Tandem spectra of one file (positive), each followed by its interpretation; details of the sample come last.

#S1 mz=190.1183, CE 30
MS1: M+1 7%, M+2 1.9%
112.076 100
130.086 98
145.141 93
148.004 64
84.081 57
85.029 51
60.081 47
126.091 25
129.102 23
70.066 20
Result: C7H16N3O3+; most likely C7H15N3O3 as [M+H]+. No structure assigned. (p = 0.70). It comes off at 624 s.
Peak formulas, by exact mass: 60.081 C3H10N+; 70.066 C4H8N+; 84.081 C5H10N+; 85.029 C4H5O2+; 112.076 C6H10NO+; 129.102 C6H13N2O+; 130.086 C6H12NO2+

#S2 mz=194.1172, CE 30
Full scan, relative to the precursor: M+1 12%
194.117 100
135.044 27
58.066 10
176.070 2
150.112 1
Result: [M]+ of C11H16NO2; best candidate, uncertain: (4-carboxyphenyl)methyl-trimethylazanium, C[N+](C)(C)Cc1ccc(C(=O)O)cc1. (p = 0.57). It comes off at 624 s.
Ranked candidates for C11H16NO2 [M]+: (4-carboxyphenyl)methyl-trimethylazanium, C[N+](C)(C)Cc1ccc(C(=O)O)cc1: 57%; (3-carboxyphenyl)methyl-trimethylazanium, C[N+](C)(C)Cc1cccc(C(=O)O)c1: 6%; not listed: 37%
Peak formulas, by exact mass: 58.066 C3H8N+; 135.044 C8H7O2+; 194.117 precursor

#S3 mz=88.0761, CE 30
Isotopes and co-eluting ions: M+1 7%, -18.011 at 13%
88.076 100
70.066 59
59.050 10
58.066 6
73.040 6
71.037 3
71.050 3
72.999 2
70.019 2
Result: C4H10NO+; most likely C4H9NO as [M+H]+. No structure assigned. (p = 0.84). It comes off at 625 s.
Ranked candidates for C4H9NO [M+H]+: 3-aminobut-3-en-2-ol, C=C(N)C(C)O: 12%; 1-aminobut-3-en-1-ol, C=CCC(N)O: 4%; 2-methylazetidin-2-ol, CC1(O)CCN1: 4%; not listed: 80%
Peak formulas, by exact mass: 58.066 C3H8N+; 59.050 C3H7O+; 70.066 C4H8N+; 71.050 C4H7O+; 88.076 precursor

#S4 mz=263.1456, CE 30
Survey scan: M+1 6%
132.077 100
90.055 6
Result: The ion is C8H19N6O4+. Likely class: Carboxylic acids and derivatives. (p = 1.00). It comes off at 627 s.
Peak formulas, by exact mass: 90.055 C3H8NO2+; 132.077 C4H10N3O2+

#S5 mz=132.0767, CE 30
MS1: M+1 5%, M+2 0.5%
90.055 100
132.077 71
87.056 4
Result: Tentatively Creatine, CN(CC(=O)O)C(=N)N or a related isomer (C4H9N3O2, [M+H]+). (p = 0.54). It comes off at 630 s.
Ranked candidates for C4H9N3O2 [M+H]+: Creatine, CN(CC(=O)O)C(=N)N: 43%; not listed: 57%
Peak formulas, by exact mass: 90.055 C3H8NO2+; 132.077 precursor

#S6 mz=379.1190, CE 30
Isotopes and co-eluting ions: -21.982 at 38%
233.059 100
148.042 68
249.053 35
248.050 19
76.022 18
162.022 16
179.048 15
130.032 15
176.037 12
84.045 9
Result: Low-mass fragments fit 84.045 C4H6NO+. It comes off at 630 s.

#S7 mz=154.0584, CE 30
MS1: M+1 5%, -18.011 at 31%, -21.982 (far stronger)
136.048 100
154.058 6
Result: [M+Na]+ of C4H9N3O2; best candidate, uncertain: Creatine, CN(CC(=O)O)C(=N)N. Likely class: Carboxylic acids and derivatives. This scan alone may not settle the call. (p = 0.69). It comes off at 630 s.
Ranked candidates for C4H9N3O2 [M+Na]+: Creatine, CN(CC(=O)O)C(=N)N: 69%; 2-carbamimidamidopropanoic acid, CC(NC(=N)N)C(=O)O: 6%; not listed: 25%
Peak formulas, by exact mass: 136.048 C4H7N3NaO+; 154.058 precursor

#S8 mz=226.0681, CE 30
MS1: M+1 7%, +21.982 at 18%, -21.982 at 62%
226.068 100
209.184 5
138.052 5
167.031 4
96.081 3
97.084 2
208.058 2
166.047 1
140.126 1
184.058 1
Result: C8H13NNaO5+; most likely C8H13NO5 as [M+Na]+. No structure assigned. (p = 0.98). It comes off at 630 s.
Peak formulas, by exact mass: 96.081 C6H10N+; 138.052 C5H9NNaO2+; 166.047 C6H9NNaO3+; 167.031 C6H8NaO4+; 184.058 C6H11NNaO4+; 208.058 C8H11NNaO4+; 226.068 precursor

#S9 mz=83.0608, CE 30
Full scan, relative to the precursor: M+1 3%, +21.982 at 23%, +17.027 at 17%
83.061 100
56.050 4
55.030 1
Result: Best ion formula, uncertain: C4H7N2+. Likely class: Azoles. (p = 0.83). It comes off at 631 s.
Ranked candidates for C4H6N2 [M+H]+: Fomepizole, Cc1cn[nH]c1: 32%; 4-methylimidazole, Cc1cnc[nH]1: 12%; 1-Methylimidazole, Cn1ccnc1: 4%; 2-Methylimidazole, Cc1ncc[nH]1: 4%; not listed: 48%
Peak formulas, by exact mass: 55.030 C2H3N2+; 56.050 C3H6N+; 83.061 precursor

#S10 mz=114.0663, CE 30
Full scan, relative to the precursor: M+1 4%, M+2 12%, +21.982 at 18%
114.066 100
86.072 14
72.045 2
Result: Tentatively Creatinine, CN1CC(=O)NC1=N or a related isomer (C4H7N3O, [M+H]+). (p = 0.68). It comes off at 631 s.
Ranked candidates for C4H7N3O [M+H]+: Creatinine, CN1CC(=O)NC1=N: 34%; not listed: 66%
Peak formulas, by exact mass: 72.045 C3H6NO+; 86.072 C3H8N3+; 114.066 precursor

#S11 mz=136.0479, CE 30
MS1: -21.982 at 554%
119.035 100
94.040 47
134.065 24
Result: The ion is C4H7N3NaO+. This ion alone may not settle the call. It comes off at 631 s.

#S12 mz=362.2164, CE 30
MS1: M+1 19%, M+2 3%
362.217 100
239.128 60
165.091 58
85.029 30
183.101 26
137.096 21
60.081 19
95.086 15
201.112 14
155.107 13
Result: The ion is C17H32NO7+. Likely class: Fatty Acyls. (p = 0.99). It comes off at 632 s.
Peak formulas, by exact mass: 60.081 C3H10N+; 85.029 C4H5O2+; 95.086 C7H11+; 137.096 C9H13O+; 155.107 C9H15O2+; 165.091 C10H13O2+; 183.101 C10H15O3+; 201.112 C10H17O4+; 362.217 precursor

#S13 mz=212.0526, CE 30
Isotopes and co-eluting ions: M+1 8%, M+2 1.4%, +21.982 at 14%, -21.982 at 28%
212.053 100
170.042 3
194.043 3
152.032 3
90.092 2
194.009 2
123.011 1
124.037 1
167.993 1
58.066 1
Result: [M+Na]+ of C7H11NO5; best candidate, uncertain: N-acetyl-dl-glutamic acid, CC(=O)NC(CCC(=O)O)C(=O)O. Likely class: Carboxylic acids and derivatives. (p = 0.59). It comes off at 632 s.
Ranked candidates for C7H11NO5 [M+Na]+: N-acetyl-dl-glutamic acid, CC(=O)NC(CCC(=O)O)C(=O)O: 59%; CC(=O)NC1C(CO)OC(=O)C1O: 3%; not listed: 38%
Peak formulas, by exact mass: 58.066 C3H8N+; 124.037 C4H7NNaO2+; 152.032 C5H7NNaO3+; 170.042 C5H9NNaO4+; 194.043 C7H9NNaO4+; 212.053 precursor

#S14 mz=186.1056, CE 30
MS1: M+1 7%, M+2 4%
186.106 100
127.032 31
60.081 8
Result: The ion is C8H16N3S+. Possibly formed in the source. (p = 1.00). It comes off at 634 s.
Peak formulas, by exact mass: 60.081 C3H10N+; 127.032 C5H7N2S+; 186.106 precursor

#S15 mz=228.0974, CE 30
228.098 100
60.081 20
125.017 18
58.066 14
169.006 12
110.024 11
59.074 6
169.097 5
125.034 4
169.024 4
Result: Best ion formula, uncertain: C9H14N3O4+. (p = 0.60) The spectrum may be mixed. It comes off at 634 s.
Peak formulas, by exact mass: 58.066 C3H8N+; 60.081 C3H10N+; 110.024 C5H4NO2+; 125.034 C5H5N2O2+; 169.024 C6H5N2O4+; 169.097 C8H13N2O2+; 228.098 precursor

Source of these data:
Sample origin: Mus musculus
Acquired on: Thermo Q Exactive HF-X Orbitrap
Sample: extract: acetonitrile/methanol/water 4/4/2; treatment: fasting 18 h; material: Liver; genotype: hepatic Pptc7 knockout; method: HILIC positive mode
Data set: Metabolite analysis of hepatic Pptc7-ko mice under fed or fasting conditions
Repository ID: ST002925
